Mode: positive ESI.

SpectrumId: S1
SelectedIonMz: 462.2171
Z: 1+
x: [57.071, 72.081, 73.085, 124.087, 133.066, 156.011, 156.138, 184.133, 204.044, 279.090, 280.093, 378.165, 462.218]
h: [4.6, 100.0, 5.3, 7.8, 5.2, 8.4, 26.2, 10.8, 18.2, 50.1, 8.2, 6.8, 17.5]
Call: Ion formula probably C22H32N5O4S+. It comes off at 3.5 min.
Peak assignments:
462.218 = precursor
279.090 = C12H15N4O2S+ (loss of C10H17NO2)
184.133 = C10H18NO2+
156.138 = C9H18NO+
156.011 = C6H6NO2S+
124.087 = C6H10N3+
72.081 = C4H10N+
57.071 = C4H9+

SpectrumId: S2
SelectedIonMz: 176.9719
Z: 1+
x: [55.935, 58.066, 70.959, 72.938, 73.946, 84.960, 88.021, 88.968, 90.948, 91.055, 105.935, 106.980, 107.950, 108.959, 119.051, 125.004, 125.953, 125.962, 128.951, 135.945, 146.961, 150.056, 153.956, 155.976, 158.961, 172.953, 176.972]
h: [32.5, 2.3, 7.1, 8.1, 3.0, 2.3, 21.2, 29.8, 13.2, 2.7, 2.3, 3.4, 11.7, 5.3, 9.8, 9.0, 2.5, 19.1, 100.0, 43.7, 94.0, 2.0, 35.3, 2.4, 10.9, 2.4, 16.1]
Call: Reads as inorganic or metal-containing ion. It comes off at 3.4 min.

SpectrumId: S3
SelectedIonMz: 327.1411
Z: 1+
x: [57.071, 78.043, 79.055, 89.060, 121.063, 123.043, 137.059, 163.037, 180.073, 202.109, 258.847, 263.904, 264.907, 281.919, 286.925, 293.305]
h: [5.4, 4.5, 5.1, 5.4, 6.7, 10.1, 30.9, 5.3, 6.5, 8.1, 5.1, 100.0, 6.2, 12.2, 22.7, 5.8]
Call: Ion formula probably C14H24NaO7+. The call may need more than this one scan. Much of the strong signal is not assigned to this ion. It comes off at 3.5 min.

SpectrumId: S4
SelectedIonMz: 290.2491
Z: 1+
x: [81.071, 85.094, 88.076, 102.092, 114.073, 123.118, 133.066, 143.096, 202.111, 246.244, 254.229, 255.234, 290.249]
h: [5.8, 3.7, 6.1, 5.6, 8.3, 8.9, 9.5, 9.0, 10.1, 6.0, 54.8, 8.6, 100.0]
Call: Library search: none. No formula scored well. Precursor loses 2 H2O to 254.229. It comes off at 3.5 min.

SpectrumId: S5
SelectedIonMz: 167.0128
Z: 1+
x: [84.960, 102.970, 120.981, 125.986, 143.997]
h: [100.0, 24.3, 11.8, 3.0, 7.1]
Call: Reads as inorganic or metal-containing ion. It comes off at 3.4 min.

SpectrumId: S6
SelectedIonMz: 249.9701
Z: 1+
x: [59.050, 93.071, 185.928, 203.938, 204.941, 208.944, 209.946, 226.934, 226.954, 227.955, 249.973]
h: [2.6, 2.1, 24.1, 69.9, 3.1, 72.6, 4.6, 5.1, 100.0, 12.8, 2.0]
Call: Reads as inorganic or metal-containing ion. It comes off at 3.4 min.

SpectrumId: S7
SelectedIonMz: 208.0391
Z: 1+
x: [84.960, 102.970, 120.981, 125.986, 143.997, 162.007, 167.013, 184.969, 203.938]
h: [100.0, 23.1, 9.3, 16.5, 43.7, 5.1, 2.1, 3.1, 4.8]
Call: Probably not a sample metabolite as such: calcium adduct ion, CaC7H10N3O2+. It comes off at 3.5 min.

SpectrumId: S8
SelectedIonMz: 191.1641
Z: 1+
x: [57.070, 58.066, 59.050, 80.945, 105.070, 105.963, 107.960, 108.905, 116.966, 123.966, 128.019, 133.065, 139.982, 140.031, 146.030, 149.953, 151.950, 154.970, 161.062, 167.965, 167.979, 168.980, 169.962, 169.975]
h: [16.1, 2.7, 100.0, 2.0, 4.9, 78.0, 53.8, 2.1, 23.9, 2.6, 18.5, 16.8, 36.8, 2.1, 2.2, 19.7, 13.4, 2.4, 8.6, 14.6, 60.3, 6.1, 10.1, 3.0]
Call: Ion formula probably C10H23O3+. Much of the strong signal is not assigned to this ion. It comes off at 3.4 min.

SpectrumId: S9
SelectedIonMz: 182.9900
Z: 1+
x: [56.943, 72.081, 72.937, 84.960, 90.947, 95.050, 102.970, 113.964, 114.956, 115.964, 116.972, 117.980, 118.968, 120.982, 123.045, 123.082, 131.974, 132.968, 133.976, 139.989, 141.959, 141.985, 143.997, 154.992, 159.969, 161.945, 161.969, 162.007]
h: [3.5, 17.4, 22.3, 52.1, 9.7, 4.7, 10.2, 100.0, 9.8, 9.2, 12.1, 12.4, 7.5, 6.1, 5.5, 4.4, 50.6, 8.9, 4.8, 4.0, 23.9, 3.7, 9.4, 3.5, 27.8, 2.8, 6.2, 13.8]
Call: Reads as inorganic or metal-containing ion. It comes off at 3.4 min.

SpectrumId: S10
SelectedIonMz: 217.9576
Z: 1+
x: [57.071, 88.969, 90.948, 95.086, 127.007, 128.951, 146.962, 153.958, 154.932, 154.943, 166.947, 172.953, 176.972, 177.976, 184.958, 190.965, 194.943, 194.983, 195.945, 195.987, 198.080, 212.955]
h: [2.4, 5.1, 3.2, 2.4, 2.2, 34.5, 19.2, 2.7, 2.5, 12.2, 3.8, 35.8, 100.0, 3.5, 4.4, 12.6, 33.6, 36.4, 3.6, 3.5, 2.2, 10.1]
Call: Reads as inorganic or metal-containing ion. It comes off at 3.4 min.

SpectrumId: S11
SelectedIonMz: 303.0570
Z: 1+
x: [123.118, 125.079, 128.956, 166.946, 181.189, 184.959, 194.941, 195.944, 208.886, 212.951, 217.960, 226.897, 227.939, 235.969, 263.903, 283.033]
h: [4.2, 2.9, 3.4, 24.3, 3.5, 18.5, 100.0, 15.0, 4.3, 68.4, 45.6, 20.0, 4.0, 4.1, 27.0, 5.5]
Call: Reads as inorganic or metal-containing ion. It comes off at 3.5 min.

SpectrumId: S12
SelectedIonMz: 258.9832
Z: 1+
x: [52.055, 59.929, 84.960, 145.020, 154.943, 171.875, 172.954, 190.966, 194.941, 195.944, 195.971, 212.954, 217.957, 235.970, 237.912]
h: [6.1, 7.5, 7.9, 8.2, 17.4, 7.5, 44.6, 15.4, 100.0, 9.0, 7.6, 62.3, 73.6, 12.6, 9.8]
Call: Reads as inorganic or metal-containing ion. It comes off at 3.5 min.

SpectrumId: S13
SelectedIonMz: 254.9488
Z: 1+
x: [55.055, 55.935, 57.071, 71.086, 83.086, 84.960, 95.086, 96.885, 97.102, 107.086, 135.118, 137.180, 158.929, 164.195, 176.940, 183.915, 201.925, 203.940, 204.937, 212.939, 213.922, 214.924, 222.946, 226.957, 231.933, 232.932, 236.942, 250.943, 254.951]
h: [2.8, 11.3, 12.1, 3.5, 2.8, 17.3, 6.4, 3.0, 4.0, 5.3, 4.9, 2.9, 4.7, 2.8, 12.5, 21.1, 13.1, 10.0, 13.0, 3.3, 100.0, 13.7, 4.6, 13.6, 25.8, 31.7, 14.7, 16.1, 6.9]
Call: Reads as inorganic or metal-containing ion. It comes off at 3.5 min.

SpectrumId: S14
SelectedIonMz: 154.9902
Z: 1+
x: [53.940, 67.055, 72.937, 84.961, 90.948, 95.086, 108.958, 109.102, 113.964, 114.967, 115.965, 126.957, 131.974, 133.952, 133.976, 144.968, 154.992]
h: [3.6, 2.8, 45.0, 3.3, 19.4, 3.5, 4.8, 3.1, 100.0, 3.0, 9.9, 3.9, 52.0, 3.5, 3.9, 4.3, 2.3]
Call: Reads as inorganic or metal-containing ion. It comes off at 3.4 min.

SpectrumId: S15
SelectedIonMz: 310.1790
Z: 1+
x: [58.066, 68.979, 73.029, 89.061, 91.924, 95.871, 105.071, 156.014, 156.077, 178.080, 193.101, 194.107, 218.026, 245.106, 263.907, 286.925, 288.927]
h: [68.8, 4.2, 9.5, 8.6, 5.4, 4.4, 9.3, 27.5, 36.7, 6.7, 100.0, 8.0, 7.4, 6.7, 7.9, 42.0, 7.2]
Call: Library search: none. No formula scored well. It comes off at 3.5 min.

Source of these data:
MS platform: Q Exactive
Sample: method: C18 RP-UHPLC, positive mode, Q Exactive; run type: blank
Study: ONR HumanStudy
MassIVE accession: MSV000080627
